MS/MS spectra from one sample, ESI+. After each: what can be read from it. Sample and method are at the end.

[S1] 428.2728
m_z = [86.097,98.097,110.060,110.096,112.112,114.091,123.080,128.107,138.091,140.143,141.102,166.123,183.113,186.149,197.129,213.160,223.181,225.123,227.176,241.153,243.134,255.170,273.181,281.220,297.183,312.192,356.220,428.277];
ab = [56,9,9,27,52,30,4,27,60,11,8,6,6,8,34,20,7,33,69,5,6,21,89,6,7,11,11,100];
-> By mass alone: 140.143 C9H18N+, 138.091 C8H12NO+, 128.107 C7H14NO+, 112.112 C7H14N+, 110.096 C7H12N+, 98.097 C6H12N+, 86.097 C5H12N+. Retention time: 4.3 min.

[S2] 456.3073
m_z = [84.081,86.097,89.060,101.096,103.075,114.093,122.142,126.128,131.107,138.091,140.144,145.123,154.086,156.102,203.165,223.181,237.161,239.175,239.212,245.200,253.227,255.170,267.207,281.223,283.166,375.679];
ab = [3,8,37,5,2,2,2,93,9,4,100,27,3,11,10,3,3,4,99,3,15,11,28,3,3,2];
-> Formula candidates: C23H42N3O6+ (score 0.38, explains 100%). Precursor loses C8H13NO5 to 253.227. By mass alone: 156.102 C8H14NO2+, 145.123 C8H17O2+, 140.144 C9H18N+, 126.128 C8H16N+, 101.096 C6H13O+, 89.060 C4H9O2+, 86.097 C5H12N+. Retention time: 4.3 min.

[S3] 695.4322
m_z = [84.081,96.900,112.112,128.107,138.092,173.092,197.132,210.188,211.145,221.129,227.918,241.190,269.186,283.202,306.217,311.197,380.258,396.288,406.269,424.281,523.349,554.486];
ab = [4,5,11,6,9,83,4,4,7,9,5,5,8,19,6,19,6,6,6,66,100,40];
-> By mass alone: 138.092 C8H12NO+, 112.112 C7H14N+. Retention time: 4.3 min.

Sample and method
Source: Amycolatopsis
Instrument: Q-Exactive
Study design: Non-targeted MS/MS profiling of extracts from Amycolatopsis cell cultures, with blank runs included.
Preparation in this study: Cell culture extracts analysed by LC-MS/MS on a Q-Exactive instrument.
Sample: method: Q-Exactive LC-MS/MS; material: cell culture extract
Project: Amycolatopsis Extracts
